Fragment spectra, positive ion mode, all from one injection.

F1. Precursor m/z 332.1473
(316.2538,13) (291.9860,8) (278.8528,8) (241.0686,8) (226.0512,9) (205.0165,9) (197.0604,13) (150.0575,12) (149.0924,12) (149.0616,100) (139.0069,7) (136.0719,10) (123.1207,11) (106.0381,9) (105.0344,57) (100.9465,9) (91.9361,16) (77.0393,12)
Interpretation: By mass alone: 149.0924 C5H13N2O3+, 77.0393 C6H5+. RT = 78 s

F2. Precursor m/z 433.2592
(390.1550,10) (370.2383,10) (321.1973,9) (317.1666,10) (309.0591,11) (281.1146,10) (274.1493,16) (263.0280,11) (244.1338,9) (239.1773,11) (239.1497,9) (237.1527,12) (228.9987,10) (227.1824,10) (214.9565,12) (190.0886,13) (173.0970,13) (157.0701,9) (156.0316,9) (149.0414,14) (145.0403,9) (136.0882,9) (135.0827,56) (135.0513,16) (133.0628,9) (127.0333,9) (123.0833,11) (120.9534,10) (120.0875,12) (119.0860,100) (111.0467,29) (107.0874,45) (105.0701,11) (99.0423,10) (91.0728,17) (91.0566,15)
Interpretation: By mass alone: 119.0860 C9H11+, 105.0701 C8H9+. RT = 335 s

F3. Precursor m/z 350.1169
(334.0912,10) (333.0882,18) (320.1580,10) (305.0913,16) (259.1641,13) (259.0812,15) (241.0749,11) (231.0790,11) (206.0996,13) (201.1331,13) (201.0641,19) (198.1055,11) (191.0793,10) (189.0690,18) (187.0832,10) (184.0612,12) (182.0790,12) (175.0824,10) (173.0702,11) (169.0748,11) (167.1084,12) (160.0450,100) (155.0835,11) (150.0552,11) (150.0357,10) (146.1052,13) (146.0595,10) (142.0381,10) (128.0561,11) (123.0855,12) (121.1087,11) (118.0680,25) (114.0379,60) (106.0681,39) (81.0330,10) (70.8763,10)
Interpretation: Best ion formula, uncertain: C16H20N3O4S+. RT = 243 s

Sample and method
Study organism: Porites
Mass spectrometer: maXis
Run details: method: maXis QTOF
Project: Coral Interface Metabolomics
